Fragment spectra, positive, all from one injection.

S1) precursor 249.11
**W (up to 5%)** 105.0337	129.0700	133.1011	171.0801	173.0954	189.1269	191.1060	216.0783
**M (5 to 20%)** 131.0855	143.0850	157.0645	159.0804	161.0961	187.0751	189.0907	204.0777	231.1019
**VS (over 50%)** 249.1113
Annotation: Low-mass fragments fit 143.0850 C11H11+, 133.1011 C10H13+. Elutes at 127 s.

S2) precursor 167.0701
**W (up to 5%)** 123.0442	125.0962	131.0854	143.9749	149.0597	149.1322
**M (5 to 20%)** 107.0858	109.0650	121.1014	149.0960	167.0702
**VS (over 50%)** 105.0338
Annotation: Low-mass fragments fit 109.0650 C7H9O+, 107.0858 C8H11+. Elutes at 139 s.

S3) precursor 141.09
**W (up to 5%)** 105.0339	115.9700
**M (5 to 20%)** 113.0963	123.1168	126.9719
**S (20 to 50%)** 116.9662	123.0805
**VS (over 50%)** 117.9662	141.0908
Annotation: Low-mass fragments fit 123.0805 C8H11O+, 113.0963 C7H13O+. Elutes at 138 s.

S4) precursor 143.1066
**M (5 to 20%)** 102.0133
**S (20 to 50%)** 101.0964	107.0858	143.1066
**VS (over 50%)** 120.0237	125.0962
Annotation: Low-mass fragments fit 125.0962 C8H13O+, 101.0964 C6H13O+. Elutes at 131 s.

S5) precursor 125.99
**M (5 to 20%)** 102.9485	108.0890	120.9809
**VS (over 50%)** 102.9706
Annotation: Likely inorganic or metal-containing ion. Elutes at 132 s.

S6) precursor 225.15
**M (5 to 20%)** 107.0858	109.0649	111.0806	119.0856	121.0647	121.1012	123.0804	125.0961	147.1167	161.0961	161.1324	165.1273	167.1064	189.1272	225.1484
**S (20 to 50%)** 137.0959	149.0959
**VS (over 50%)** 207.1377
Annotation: Low-mass fragments fit 165.1273 C11H17O+, 161.1324 C12H17+, 149.0959 C10H13O+, 147.1167 C11H15+, 137.0959 C9H13O+, 125.0961 C8H13O+, 123.0804 C8H11O+, 121.1012 C9H13+, 121.0647 C8H9O+, 119.0856 C9H11+, 111.0806 C7H11O+, 109.0649 C7H9O+, 107.0858 C8H11+. Elutes at 137 s.

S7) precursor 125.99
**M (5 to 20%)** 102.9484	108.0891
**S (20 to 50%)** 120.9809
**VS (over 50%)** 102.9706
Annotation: Likely inorganic or metal-containing ion. Elutes at 140 s.

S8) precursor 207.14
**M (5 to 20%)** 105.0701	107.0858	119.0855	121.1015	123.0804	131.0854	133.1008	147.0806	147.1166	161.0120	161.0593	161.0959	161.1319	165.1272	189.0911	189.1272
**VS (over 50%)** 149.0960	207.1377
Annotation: Low-mass fragments fit 121.1015 C9H13+, 107.0858 C8H11+, 105.0701 C8H9+. Elutes at 141 s.

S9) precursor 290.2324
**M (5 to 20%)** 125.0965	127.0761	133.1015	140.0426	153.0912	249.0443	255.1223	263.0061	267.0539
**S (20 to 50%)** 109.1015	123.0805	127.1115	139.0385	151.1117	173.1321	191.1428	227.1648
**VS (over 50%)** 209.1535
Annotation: No annotation. Elutes at 133 s.

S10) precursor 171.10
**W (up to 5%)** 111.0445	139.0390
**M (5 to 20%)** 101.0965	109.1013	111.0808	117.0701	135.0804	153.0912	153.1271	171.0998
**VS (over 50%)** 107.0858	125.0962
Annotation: Low-mass fragments fit 125.0962 C8H13O+, 111.0808 C7H11O+, 109.1013 C8H13+, 107.0858 C8H11+, 101.0965 C6H13O+. Elutes at 137 s.

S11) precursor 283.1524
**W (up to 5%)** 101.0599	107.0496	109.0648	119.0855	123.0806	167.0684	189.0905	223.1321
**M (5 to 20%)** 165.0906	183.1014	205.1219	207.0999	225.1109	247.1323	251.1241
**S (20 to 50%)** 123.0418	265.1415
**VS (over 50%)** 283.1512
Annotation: Low-mass fragments fit 123.0806 C8H11O+, 119.0855 C9H11+, 109.0648 C7H9O+, 101.0599 C5H9O2+. Elutes at 138 s.

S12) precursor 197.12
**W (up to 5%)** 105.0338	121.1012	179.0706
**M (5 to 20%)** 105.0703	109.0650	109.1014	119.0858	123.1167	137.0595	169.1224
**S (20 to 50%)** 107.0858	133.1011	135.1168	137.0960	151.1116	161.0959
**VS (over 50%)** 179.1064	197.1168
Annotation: Unassigned. Elutes at 130 s.

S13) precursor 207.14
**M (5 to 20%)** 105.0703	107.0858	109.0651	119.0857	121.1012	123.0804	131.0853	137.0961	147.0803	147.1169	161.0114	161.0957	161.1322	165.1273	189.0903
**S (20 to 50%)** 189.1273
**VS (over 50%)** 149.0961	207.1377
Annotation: Low-mass fragments fit 121.1012 C9H13+, 119.0857 C9H11+, 109.0651 C7H9O+, 107.0858 C8H11+, 105.0703 C8H9+. Elutes at 134 s.

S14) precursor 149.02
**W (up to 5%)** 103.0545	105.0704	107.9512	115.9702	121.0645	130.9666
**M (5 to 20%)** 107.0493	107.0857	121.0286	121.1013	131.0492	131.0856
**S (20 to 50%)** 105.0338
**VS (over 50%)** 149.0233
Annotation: Not annotated. Elutes at 131 s.

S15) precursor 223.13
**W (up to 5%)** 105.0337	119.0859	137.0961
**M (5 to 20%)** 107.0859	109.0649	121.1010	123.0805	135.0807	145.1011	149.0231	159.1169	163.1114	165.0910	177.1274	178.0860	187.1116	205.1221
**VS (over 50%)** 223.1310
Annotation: Unknown. Elutes at 133 s.

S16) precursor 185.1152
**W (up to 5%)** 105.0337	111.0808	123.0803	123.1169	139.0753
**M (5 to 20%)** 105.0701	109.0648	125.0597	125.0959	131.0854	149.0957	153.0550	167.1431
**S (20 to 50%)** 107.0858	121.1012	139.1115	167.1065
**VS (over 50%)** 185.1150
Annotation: Low-mass fragments fit 125.0597 C7H9O2+, 123.0803 C8H11O+, 111.0808 C7H11O+, 109.0648 C7H9O+. Elutes at 129 s.

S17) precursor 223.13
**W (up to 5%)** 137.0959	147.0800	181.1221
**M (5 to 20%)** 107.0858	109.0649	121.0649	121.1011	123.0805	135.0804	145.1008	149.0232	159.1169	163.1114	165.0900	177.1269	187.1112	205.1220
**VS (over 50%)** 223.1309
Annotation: No confident match or formula. Elutes at 126 s.

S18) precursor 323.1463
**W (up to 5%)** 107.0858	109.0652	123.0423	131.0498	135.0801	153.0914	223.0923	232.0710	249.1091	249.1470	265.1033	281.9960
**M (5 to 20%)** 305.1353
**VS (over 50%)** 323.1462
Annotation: Low-mass fragments fit 109.0652 C7H9O+. Elutes at 128 s.

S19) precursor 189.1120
**W (up to 5%)** 114.9712
**M (5 to 20%)** 119.0858	131.0855	135.0806	137.9867	143.1065	145.1010	147.1166	153.0909	161.0956	165.9817	171.1012	171.1164
**S (20 to 50%)** 107.0858	189.1117
**VS (over 50%)** 125.0962
Annotation: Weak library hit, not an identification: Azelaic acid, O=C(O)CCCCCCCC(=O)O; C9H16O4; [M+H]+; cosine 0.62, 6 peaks. Low-mass fragments fit 143.1065 C8H15O2+, 125.0962 C8H13O+. Elutes at 135 s.

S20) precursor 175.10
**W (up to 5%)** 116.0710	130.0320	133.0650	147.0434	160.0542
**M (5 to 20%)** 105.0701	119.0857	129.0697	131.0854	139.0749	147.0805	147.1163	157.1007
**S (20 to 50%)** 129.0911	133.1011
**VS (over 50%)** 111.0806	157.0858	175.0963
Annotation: Low-mass fragments fit 133.1011 C10H13+, 131.0854 C10H11+, 129.0697 C10H9+, 119.0857 C9H11+, 105.0701 C8H9+. Elutes at 127 s.

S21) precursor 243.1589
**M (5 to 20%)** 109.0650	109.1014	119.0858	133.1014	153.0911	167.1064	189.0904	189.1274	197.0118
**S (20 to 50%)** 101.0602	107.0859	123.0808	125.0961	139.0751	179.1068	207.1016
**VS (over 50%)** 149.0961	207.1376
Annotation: Low-mass fragments fit 125.0961 C8H13O+, 123.0808 C8H11O+, 109.1014 C8H13+, 109.0650 C7H9O+, 107.0859 C8H11+, 101.0602 C5H9O2+. Elutes at 125 s.

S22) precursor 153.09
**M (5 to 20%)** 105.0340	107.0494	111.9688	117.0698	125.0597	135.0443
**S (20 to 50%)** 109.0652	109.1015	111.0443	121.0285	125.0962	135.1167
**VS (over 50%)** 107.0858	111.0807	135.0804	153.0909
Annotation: Low-mass fragments fit 135.0804 C9H11O+, 125.0962 C8H13O+, 125.0597 C7H9O2+, 111.0807 C7H11O+, 111.0443 C6H7O2+, 109.1015 C8H13+, 109.0652 C7H9O+, 107.0858 C8H11+, 107.0494 C7H7O+. Elutes at 140 s.

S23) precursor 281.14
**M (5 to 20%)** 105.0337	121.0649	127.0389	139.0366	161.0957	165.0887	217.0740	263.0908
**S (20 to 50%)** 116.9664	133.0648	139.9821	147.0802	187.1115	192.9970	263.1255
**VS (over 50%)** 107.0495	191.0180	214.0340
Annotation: Low-mass fragments fit 127.0389 C6H7O3+, 121.0649 C8H9O+, 107.0495 C7H7O+. Elutes at 134 s.

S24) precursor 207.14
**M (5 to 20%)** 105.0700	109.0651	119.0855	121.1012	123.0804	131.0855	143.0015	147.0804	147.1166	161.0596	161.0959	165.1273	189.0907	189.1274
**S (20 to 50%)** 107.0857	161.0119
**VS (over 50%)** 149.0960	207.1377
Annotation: Low-mass fragments fit 109.0651 C7H9O+, 107.0857 C8H11+, 105.0700 C8H9+. Elutes at 128 s.

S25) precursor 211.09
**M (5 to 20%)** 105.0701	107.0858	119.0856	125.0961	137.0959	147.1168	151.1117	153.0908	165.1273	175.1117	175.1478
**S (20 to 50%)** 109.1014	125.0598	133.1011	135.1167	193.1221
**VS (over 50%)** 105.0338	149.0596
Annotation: Low-mass fragments fit 151.1117 C10H15O+, 147.1168 C11H15+, 137.0959 C9H13O+, 135.1167 C10H15+, 133.1011 C10H13+, 125.0961 C8H13O+, 119.0856 C9H11+, 109.1014 C8H13+, 107.0858 C8H11+, 105.0701 C8H9+. Elutes at 134 s.

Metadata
Listed for the study as a whole: Homo sapiens, Felis catus
Mass spectrometer: qExactive
Sample: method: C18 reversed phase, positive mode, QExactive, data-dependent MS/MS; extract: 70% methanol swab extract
Project: Fermentation Festival Samples GNPS
